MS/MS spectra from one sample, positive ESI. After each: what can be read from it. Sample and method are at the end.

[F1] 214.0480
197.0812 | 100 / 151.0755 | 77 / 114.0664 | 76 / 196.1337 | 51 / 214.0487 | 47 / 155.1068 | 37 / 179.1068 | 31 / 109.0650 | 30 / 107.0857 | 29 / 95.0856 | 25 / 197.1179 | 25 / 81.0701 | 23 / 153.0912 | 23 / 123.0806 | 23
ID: The ion is C10H9NNaO3+. This ion alone may not settle the call. Much of the strong signal is not assigned to this ion. RT = 150 s

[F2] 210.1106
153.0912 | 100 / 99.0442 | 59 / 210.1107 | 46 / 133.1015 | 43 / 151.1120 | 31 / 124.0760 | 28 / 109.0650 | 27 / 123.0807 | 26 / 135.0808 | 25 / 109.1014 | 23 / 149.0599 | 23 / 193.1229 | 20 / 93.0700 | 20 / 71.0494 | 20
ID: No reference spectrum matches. No confident formula. Fragments with one fitting formula: 109.1014 C8H13+, 99.0442 C5H7O2+, 93.0700 C7H9+, 71.0494 C4H7O+. RT = 153 s

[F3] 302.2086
143.1182 | 100 <C7H15N2O+> / 86.0966 | 63 <C5H12N+> / 267.1230 | 20 / 171.1130 | 19 <C8H15N2O2+> / 132.1023 | 16 <C6H14NO2+> / 125.0600 | 10 <C7H9O2+> / 75.0556 | 9 <C2H7N2O+> / 116.0707 | 9 <C5H10NO2+> / 144.1216 | 7 / 249.1123 | 6 / 139.0869 | 6 <C7H11N2O+> / 99.0441 | 5 <C5H7O2+> / 70.0655 | 4 <C4H8N+>
ID: Tentative composition C14H28N3O4+. (p = 0.69). RT = 155 s

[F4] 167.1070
84.9599 | 100 / 149.0964 | 48 <C10H13O+ loss of H2O> / 107.0857 | 41 <C8H11+ loss of C2H4O2> / 167.1069 | 33 <C10H15O2+ (precursor)> / 109.0650 | 20 <C7H9O+ loss of C3H6O> / 102.9704 | 14 / 121.1014 | 13 <C9H13+ loss of CH2O2> / 120.0810 | 7 / 125.9865 | 7 / 81.0701 | 7 <C6H9+ loss of C4H6O2> / 93.0700 | 6 <C7H9+ loss of C3H6O2> / 150.0997 | 6 / 143.9971 | 4 / 108.0890 | 4
ID: The ion is C10H15O2+. Possibly formed in the source. (p = 1.00). RT = 161 s

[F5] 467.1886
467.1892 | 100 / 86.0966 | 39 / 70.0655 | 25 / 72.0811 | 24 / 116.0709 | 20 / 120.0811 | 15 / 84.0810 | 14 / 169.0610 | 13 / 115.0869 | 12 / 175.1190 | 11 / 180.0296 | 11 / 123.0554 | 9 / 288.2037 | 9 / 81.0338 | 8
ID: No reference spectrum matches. Formula candidates: C18H31N2O12+, score 0.44. Fragments with one fitting formula: 169.0610 C7H9N2O3+, 123.0554 C6H7N2O+, 120.0811 C8H10N+, 116.0709 C5H10NO2+, 115.0869 C5H11N2O+, 86.0966 C5H12N+, 84.0810 C5H10N+, 81.0338 C5H5O+, 72.0811 C4H10N+, 70.0655 C4H8N+. Commonly read as 120.0811 (phenylalanine immonium), 86.0966 (leucine or isoleucine immonium), 84.0810 (lysine or pipecolate immonium), though other structures fit. RT = 151 s

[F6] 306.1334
306.1335 | 100 <C16H20NO5+ (precursor)> / 207.1384 | 86 <C13H19O2+ loss of C3HNO3> / 225.1488 | 75 / 190.0867 | 41 <C11H12NO2+> / 101.0599 | 39 <C5H9O2+> / 81.0337 | 36 <C5H5O+> / 243.1596 | 35 / 149.0964 | 32 <C10H13O+> / 71.0495 | 32 <C4H7O+> / 116.0709 | 28 <C5H10NO2+> / 170.1178 | 26 <C9H16NO2+> / 70.0654 | 25 <C4H8N+> / 99.0442 | 24 <C5H7O2+> / 72.0811 | 22 <C4H10N+>
ID: Tentative composition C16H20NO5+. (p = 0.63). RT = 150 s

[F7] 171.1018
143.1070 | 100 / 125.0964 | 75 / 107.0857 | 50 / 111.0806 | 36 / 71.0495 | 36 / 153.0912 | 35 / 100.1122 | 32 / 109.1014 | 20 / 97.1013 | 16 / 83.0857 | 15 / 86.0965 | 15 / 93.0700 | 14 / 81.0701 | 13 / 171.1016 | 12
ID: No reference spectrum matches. No confident formula. Neutral losses: CO to 143.1070, CH2O2 to 125.0964, C2H4O2 to 111.0806, CH2O2 + H2O to 107.0857. Fragments with one fitting formula: 143.1070 C8H15O2+, 125.0964 C8H13O+, 111.0806 C7H11O+, 109.1014 C8H13+, 107.0857 C8H11+, 97.1013 C7H13+, 93.0700 C7H9+, 83.0857 C6H11+, 81.0701 C6H9+, 71.0495 C4H7O+. RT = 159 s

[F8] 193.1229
133.1015 | 100 <C10H13+ loss of C2H4O2> / 147.1171 | 61 <C11H15+ loss of CH2O2> / 135.0444 | 40 <C8H7O2+ loss of C4H10> / 193.1229 | 29 <C12H17O2+ (precursor)> / 107.0857 | 23 <C8H11+ loss of C4H6O2> / 105.0701 | 22 <C8H9+ loss of C4H8O2> / 175.1120 | 17 <C12H15O+ loss of H2O> / 146.0603 | 17 / 135.0806 | 15 <C9H11O+ loss of C3H6O> / 58.0657 | 14 / 119.0860 | 14 <C9H11+ loss of C3H6O2> / 131.0857 | 12 <C10H11+ loss of C2H6O2> / 147.0637 | 11 / 135.1173 | 11 <C10H15+ loss of C2H2O2>
ID: Ion C12H17O2+, likely [M+H]+ of C12H16O2; structure open. (p = 0.79). RT = 154 s

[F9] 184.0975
138.0917 | 100 <C8H12NO+ loss of CH2O2> / 124.0760 | 35 <C7H10NO+ loss of C2H4O2> / 184.0974 | 32 <C9H14NO3+ (precursor)> / 84.9599 | 27 / 121.1014 | 25 / 99.0442 | 25 <C5H7O2+ loss of C4H7NO> / 123.0807 | 23 <C8H11O+ loss of CH3NO2> / 107.0857 | 17 <C8H11+ loss of CH3NO3> / 125.0600 | 16 <C7H9O2+ loss of C2H5NO> / 109.0650 | 15 <C7H9O+ loss of C2H5NO2> / 81.0701 | 15 <C6H9+> / 139.1121 | 14 / 165.0914 | 13 / 166.0867 | 13 <C9H12NO2+ loss of H2O>
ID: Ion C9H14NO3+, likely [M+H]+ of C9H13NO3; structure open. (p = 0.84). RT = 151 s

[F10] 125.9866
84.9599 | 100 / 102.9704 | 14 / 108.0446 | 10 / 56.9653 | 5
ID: Reads as calcium adduct ion (CaC3H4NO2+). (p = 0.65). RT = 160 s

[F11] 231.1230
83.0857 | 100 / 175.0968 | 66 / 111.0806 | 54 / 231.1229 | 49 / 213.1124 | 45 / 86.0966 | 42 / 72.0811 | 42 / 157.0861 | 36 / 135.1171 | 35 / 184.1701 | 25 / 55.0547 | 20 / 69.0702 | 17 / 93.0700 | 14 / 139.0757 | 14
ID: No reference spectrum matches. No confident formula. Neutral losses: H2O to 213.1124, C6H10O5 to 69.0702. Fragments with one fitting formula: 157.0861 C8H13O3+, 139.0757 C8H11O2+, 111.0806 C7H11O+, 93.0700 C7H9+, 86.0966 C5H12N+, 83.0857 C6H11+, 72.0811 C4H10N+, 69.0702 C5H9+, 55.0547 C4H7+. Commonly read as 86.0966 (leucine or isoleucine immonium), though other structures fit. RT = 158 s

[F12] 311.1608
116.0708 | 100 <C5H10NO2+> / 311.1609 | 66 <C15H23N2O5+ (precursor)> / 169.0973 | 61 <C8H13N2O2+> / 70.0655 | 18 <C4H8N+> / 141.0662 | 15 <C6H9N2O2+> / 154.1228 | 10 <C9H16NO+> / 115.0504 | 9 <C4H7N2O2+> / 293.1504 | 5 <C15H21N2O4+ loss of H2O> / 81.0337 | 5 <C5H5O+> / 71.0859 | 5 <C5H11+>
ID: Tentative composition C15H23N2O5+. This spectrum alone may not be enough to confirm it. (p = 0.62). RT = 160 s

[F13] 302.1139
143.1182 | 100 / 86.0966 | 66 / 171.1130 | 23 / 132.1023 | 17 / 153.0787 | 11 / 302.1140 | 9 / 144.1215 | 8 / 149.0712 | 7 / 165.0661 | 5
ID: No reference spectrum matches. Formula candidates: C15H16N3O4+, score 0.70. Top candidate: [M+H]+ of C15H15N3O4. If C15H16N3O4+: assigned ions: 165.0661 C8H9N2O2+, 149.0712 C8H9N2O+. RT = 159 s

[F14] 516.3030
89.0598 | 100 <C4H9O2+> / 86.0966 | 77 / 133.0863 | 46 <C6H13O3+> / 87.0442 | 40 <C4H7O2+> / 99.0442 | 34 <C5H7O2+> / 72.0811 | 29 / 155.0704 | 24 <C8H11O3+> / 70.0655 | 23 / 111.0443 | 21 <C6H7O2+> / 185.1654 | 16 / 69.0339 | 15 <C4H5O+> / 125.0600 | 11 <C7H9O2+> / 83.0494 | 11 <C5H7O+> / 136.0762 | 11
ID: Tentative composition C22H46NO12+. (p = 0.70). RT = 156 s

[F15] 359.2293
86.0966 | 100 <C5H12N+> / 200.1399 | 99 <C9H18N3O2+> / 201.1239 | 42 <C9H17N2O3+> / 183.1132 | 27 <C9H15N2O2+> / 228.1345 | 23 <C10H18N3O3+> / 155.1181 | 19 <C8H15N2O+> / 141.1026 | 14 <C7H13N2O+> / 132.1022 | 11 <C6H14NO2+> / 201.1436 | 8 / 229.1185 | 7 <C10H17N2O4+> / 70.0655 | 6 <C4H8N+> / 87.0554 | 5 <C3H7N2O+> / 245.1861 | 5 <C12H25N2O3+> / 166.0864 | 4 <C9H12NO2+>
ID: [M+H]+ of C16H30N4O5; a weak lead is Asn-Leu-Ile, CCC(C)C(NC(=O)C(CC(C)C)NC(=O)C(N)CC(N)=O)C(=O)O or something close to it. Likely class: Polypeptides. (p = 0.52). RT = 153 s

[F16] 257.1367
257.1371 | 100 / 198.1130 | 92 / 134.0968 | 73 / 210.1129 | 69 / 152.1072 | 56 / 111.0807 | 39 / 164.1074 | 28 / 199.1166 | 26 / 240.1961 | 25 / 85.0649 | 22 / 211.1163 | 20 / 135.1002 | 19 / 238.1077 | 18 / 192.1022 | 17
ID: Tentative composition C16H18NO2+. The selected precursor is its M+1 isotope peak. RT = 158 s

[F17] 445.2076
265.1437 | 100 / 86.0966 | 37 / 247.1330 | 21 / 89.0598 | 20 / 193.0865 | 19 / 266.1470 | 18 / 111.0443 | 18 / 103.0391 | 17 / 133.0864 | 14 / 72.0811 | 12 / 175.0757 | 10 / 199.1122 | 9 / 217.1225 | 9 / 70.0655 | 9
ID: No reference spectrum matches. No confident formula. Neutral losses: C6H12O6 to 265.1437. Fragments with one fitting formula: 133.0864 C6H13O3+, 111.0443 C6H7O2+, 103.0391 C4H7O3+, 89.0598 C4H9O2+, 86.0966 C5H12N+, 72.0811 C4H10N+, 70.0655 C4H8N+. Commonly read as 89.0598 (polyethylene glycol unit), 86.0966 (leucine or isoleucine immonium), though other structures fit. RT = 150 s

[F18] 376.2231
116.0708 | 100 <C5H10NO2+> / 233.1651 | 81 <C14H21N2O+> / 120.0811 | 76 <C8H10N+> / 86.0966 | 50 <C5H12N+> / 376.2236 | 40 <C20H30N3O4+ (precursor)> / 261.1599 | 15 <C15H21N2O2+> / 70.0655 | 14 <C4H8N+> / 235.1443 | 12 <C13H19N2O2+> / 234.1687 | 12 / 84.0810 | 10 <C5H10N+> / 121.0845 | 7 / 283.1653 | 5 <C14H23N2O4+ loss of C6H7N> / 81.0337 | 5 <C5H5O+> / 148.0758 | 4 <C9H10NO+>
ID: [M+H]+ of C20H29N3O4; a weak lead is Leu-Phe-Pro, CC(C)CC(N)C(=O)NC(Cc1ccccc1)C(=O)N1CCCC1C(=O)O or something close to it. (p = 0.52). RT = 158 s.
Candidates for C20H29N3O4 [M+H]+, with the chance of each: Leu-Phe-Pro, CC(C)CC(N)C(=O)NC(Cc1ccccc1)C(=O)N1CCCC1C(=O)O (0.07); Ile-Phe-Pro, CCC(C)C(N)C(=O)NC(Cc1ccccc1)C(=O)N1CCCC1C(=O)O (0.03); not listed (0.90)

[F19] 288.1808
153.0787 | 100 <C8H11NO2+•> / 165.0661 | 64 / 174.0764 | 37 <C7H12NO4+> / 128.0709 | 27 <C6H10NO2+> / 149.0711 | 25 / 135.0555 | 20 / 123.0682 | 18 <C7H9NO+•> / 138.0554 | 14 <C7H8NO2+> / 95.0491 | 14 <C6H7O+> / 119.0606 | 12 / 242.1754 | 11 <C13H24NO3+ loss of CH2O2> / 154.0820 | 10 / 255.1230 | 9 / 82.0654 | 9 <C5H8N+>
ID: Tentative composition C14H26NO5+. (p = 0.63). RT = 154 s

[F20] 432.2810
89.0598 | 100 <C4H9O2+ (*CCOCCO)> / 133.0863 | 61 <C6H13O3+ (*CCOCCOCCO)> / 177.1125 | 14 <C8H17O4+ (*CCOCCOCCOCCO)> / 415.2543 | 7 <C18H39O10+ loss of NH3> / 87.0442 | 6 <C4H7O2+> / 90.0631 | 4 / 134.0896 | 4
ID: [M+NH4]+ of C18H38O10, probably Nonaethylene glycol, OCCOCCOCCOCCOCCOCCOCCOCCOCCO. Likely class: Organooxygen compounds. (p = 0.88). RT = 150 s.
Candidates for C18H38O10 [M+NH4]+, with the chance of each: Nonaethylene glycol, OCCOCCOCCOCCOCCOCCOCCOCCOCCO (0.88); not listed (0.12)

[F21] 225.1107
225.1103 | 100 <C10H18NaO4+ (precursor)> / 123.0807 | 71 <C8H11O+> / 99.0442 | 66 <C5H7O2+> / 167.0706 | 63 / 93.0700 | 56 <C7H9+> / 209.0814 | 52 / 121.0651 | 47 <C8H9O+> / 149.0963 | 36 <C10H13O+ loss of H5NaO3> / 139.0757 | 34 <C8H11O2+ loss of C2H7NaO2> / 165.0548 | 32 / 207.1382 | 32 / 121.1014 | 31 <C9H13+> / 109.1014 | 30 <C8H13+> / 109.0651 | 30 <C7H9O+>
ID: Tentative composition C10H18NaO4+. This spectrum alone may not be enough to confirm it. (p = 0.57). RT = 153 s

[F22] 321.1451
136.0761 | 100 <C8H10NO+> / 116.0708 | 65 <C5H10NO2+> / 164.0708 | 62 <C9H10NO2+> / 150.0552 | 59 <C8H8NO2+> / 182.0816 | 48 <C9H12NO3+> / 122.0603 | 47 <C7H8NO+> / 120.0811 | 31 <C8H10N+> / 70.0655 | 17 <C4H8N+> / 111.0806 | 16 <C7H11O+> / 177.1027 | 13 <C10H13N2O+> / 81.0337 | 13 <C5H5O+> / 149.0964 | 12 <C10H13O+> / 178.0867 | 11 <C10H12NO2+> / 304.1181 | 10 <C16H18NO5+ loss of NH3>
ID: Ion C16H21N2O5+, likely [M+NH4]+ of C16H17NO5; structure open. A better scan would help confirm this. (p = 0.78). RT = 155 s

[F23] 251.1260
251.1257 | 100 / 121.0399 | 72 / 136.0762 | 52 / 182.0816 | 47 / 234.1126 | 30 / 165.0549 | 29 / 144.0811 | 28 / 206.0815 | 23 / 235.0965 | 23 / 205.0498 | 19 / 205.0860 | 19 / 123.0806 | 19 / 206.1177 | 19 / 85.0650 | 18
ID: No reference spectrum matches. No confident formula. Fragments with one fitting formula: 144.0811 C10H10N+, 123.0806 C8H11O+, 85.0650 C5H9O+. RT = 155 s

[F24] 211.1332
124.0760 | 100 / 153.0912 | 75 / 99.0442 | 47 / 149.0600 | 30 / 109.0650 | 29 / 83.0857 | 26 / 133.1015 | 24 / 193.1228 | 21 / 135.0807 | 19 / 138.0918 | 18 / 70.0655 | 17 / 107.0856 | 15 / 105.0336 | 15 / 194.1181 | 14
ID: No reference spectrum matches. No confident formula. Neutral losses: H2O to 193.1228. Fragments with one fitting formula: 138.0918 C8H12NO+, 135.0807 C9H11O+, 133.1015 C10H13+, 109.0650 C7H9O+, 107.0856 C8H11+, 99.0442 C5H7O2+, 83.0857 C6H11+. RT = 151 s

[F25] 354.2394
98.0966 | 100 <C6H12N+> / 150.0551 | 31 <C8H8NO2+> / 152.0708 | 24 <C8H10NO2+> / 281.1287 | 20 / 211.1809 | 19 <C12H23N2O+> / 130.0655 | 18 <C9H8N+> / 225.0872 | 15 <C10H13N2O4+> / 239.1756 | 12 <C13H23N2O2+> / 310.1549 | 11 / 275.1180 | 10 / 181.1703 | 9 <C11H21N2+> / 163.0866 | 8 <C9H11N2O+> / 354.2397 | 8 <C18H32N3O4+ (precursor)> / 292.1444 | 7
ID: Ion C18H32N3O4+, likely [M+H]+ of C18H31N3O4; structure open. (p = 0.88). RT = 151 s

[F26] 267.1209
213.1124 | 100 <C11H17O4+ loss of CH3NaO> / 267.1212 | 96 <C12H20NaO5+ (precursor)> / 231.1229 | 85 <C11H19O5+ loss of CHNa> / 175.0968 | 59 <C8H15O4+ loss of C4H5NaO> / 83.0857 | 47 <C6H11+> / 157.0861 | 38 <C8H13O3+> / 111.0806 | 29 <C7H11O+> / 167.1068 | 21 <C10H15O2+> / 232.1262 | 20 / 214.1158 | 19 / 185.1175 | 15 <C10H17O3+ loss of C2H3NaO2> / 121.1014 | 14 <C9H13+> / 55.0547 | 11 <C4H7+> / 139.0757 | 9 <C8H11O2+>
ID: Ion C12H20NaO5+, likely [M+Na]+ of C12H20O5; structure open. (p = 0.81). RT = 157 s

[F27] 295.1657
154.0865 | 100 <C8H12NO2+> / 295.1659 | 61 <C15H23N2O4+ (precursor)> / 231.0539 | 36 / 152.0345 | 35 <C7H6NO3+> / 96.0444 | 29 <C5H6NO+> / 116.0708 | 29 <C5H10NO2+> / 180.0294 | 26 <C8H6NO4+> / 81.0337 | 22 <C5H5O+> / 72.0811 | 21 <C4H10N+> / 179.1182 | 19 <C10H15N2O+> / 277.1417 | 17 / 205.0974 | 15 <C11H13N2O2+ loss of C4H10O2> / 100.0393 | 14 <C4H6NO2+> / 213.0439 | 10
ID: Ion C15H23N2O4+, likely [M+H]+ of C15H22N2O4; structure open. (p = 0.78). RT = 160 s

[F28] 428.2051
184.0738 | 100 <C5H15NO4P+> / 104.1071 | 96 <C5H14NO+> / 86.0966 | 29 <C5H12N+> / 120.0810 | 22 <C8H10N+> / 428.2054 | 16 <C17H35NO9P+ (precursor)> / 72.0811 | 15 <C4H10N+> / 219.1494 | 12 / 70.0655 | 12 <C4H8N+> / 215.1391 | 8 / 116.0709 | 8 <C5H10NO2+> / 125.0000 | 6 <C2H6O4P+> / 105.1106 | 6 / 60.0813 | 6 <C3H10N+> / 410.1938 | 5 <C17H33NO8P+ loss of H2O>
ID: Probably LPC 9:1;O2, C17H34NO9P, as [M+H]+. (p = 0.75). RT = 157 s

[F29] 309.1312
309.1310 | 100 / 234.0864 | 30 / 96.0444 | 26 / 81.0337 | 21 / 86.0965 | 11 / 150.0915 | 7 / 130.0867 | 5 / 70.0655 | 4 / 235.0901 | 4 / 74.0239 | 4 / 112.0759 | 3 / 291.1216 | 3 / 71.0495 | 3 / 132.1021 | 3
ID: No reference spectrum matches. No confident formula. Neutral losses: H2O to 291.1216. Fragments with one fitting formula: 150.0915 C9H12NO+, 132.1021 C6H14NO2+, 130.0867 C6H12NO2+, 112.0759 C6H10NO+, 96.0444 C5H6NO+, 86.0965 C5H12N+, 81.0337 C5H5O+, 74.0239 C2H4NO2+, 71.0495 C4H7O+, 70.0655 C4H8N+. Commonly read as 86.0965 (leucine or isoleucine immonium), though other structures fit. RT = 158 s

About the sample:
Organism or sample type: Homo sapiens
Acquired on: Q Exactive
Study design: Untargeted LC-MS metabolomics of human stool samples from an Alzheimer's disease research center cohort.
Sample: material: stool
Study: U19 Stanford ADRC Samples
Accession: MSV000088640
